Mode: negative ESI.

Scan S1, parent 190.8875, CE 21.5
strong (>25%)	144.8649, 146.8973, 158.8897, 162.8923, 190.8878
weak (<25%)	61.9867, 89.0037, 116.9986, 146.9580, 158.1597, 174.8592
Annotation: Likely inorganic or metal-containing ion. The spectrum may be mixed. Retention 1891 s.

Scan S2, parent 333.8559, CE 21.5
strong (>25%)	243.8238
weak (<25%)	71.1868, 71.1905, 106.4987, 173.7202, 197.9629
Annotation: Likely inorganic or metal-containing ion. This scan alone may not settle the call. Retention 1891 s.

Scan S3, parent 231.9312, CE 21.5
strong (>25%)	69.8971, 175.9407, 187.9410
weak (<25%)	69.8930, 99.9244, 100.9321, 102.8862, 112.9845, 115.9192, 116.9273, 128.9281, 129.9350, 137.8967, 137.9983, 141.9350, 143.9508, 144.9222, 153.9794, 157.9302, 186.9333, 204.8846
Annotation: Likely inorganic or metal-containing ion. Retention 1892 s.

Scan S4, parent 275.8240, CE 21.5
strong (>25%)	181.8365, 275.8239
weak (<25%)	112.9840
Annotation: Likely inorganic or metal-containing ion. Retention 1892 s.

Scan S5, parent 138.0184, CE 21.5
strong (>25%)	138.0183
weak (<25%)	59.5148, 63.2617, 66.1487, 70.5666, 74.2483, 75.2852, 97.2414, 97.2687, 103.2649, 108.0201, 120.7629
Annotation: Likely inorganic or metal-containing ion. This scan alone may not settle the call. Retention 1892 s.

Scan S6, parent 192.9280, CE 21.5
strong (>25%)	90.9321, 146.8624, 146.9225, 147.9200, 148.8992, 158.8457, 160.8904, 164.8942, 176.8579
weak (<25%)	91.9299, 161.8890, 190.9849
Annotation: Likely inorganic or metal-containing ion. The spectrum may be mixed. Retention 1892 s.

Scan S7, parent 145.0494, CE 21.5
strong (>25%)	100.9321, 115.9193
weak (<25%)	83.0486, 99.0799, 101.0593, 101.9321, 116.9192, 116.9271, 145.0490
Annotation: Likely inorganic or metal-containing ion. The spectrum may be mixed. Retention 1893 s.

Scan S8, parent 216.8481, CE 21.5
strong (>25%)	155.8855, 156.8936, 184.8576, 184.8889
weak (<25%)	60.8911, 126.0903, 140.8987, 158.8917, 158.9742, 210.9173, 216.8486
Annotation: Likely inorganic or metal-containing ion. The spectrum may be mixed. Retention 1893 s.

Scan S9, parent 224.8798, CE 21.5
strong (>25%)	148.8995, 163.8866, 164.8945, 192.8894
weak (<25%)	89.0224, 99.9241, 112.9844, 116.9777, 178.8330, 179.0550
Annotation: Likely inorganic or metal-containing ion. Retention 1893 s.

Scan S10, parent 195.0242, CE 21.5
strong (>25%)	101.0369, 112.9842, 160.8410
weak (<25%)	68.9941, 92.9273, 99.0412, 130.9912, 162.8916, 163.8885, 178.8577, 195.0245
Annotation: Likely inorganic or metal-containing ion. The spectrum may be mixed. Retention 1893 s.

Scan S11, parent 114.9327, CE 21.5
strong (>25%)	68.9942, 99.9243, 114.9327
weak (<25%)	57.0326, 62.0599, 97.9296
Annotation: Likely inorganic or metal-containing ion. This scan alone may not settle the call. The spectrum may be mixed. Retention 1894 s.

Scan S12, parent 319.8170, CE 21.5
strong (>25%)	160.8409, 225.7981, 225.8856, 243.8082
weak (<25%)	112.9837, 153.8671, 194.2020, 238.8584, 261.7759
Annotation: Likely inorganic or metal-containing ion. Retention 1894 s.

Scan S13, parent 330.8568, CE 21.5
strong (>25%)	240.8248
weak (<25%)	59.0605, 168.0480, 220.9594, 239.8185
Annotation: Likely inorganic or metal-containing ion. Retention 1894 s.

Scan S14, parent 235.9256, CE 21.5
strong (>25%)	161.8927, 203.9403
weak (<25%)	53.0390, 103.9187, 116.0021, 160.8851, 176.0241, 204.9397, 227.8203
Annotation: Likely inorganic or metal-containing ion. Retention 1894 s.

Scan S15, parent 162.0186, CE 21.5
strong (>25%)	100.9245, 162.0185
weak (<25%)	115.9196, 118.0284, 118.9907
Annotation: Likely inorganic or metal-containing ion. Retention 1895 s.

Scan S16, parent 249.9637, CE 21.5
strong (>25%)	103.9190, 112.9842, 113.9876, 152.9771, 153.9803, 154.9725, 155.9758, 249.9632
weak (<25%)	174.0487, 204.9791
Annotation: Likely inorganic or metal-containing ion. Retention 1896 s.

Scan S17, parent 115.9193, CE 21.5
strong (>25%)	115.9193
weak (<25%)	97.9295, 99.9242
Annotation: Likely inorganic or metal-containing ion. This scan alone may not settle the call. Retention 1897 s.

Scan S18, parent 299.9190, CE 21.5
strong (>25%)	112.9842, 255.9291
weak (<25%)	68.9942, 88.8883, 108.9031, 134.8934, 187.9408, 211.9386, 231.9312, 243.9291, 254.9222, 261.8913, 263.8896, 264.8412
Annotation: Likely inorganic or metal-containing ion. Retention 1897 s.

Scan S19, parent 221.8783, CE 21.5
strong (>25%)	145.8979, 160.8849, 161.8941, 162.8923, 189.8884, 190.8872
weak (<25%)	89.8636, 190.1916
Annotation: Likely inorganic or metal-containing ion. Retention 1897 s.

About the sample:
Organism or sample type: Solanum lycopersicum
Instrument: Thermo Q Exactive Plus Orbitrap
Material: roots
Method: C30 reversed phase, negative mode
Treatment: control (no waterlogging)
Extract: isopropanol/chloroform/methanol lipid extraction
Strain: Moneymaker
Sample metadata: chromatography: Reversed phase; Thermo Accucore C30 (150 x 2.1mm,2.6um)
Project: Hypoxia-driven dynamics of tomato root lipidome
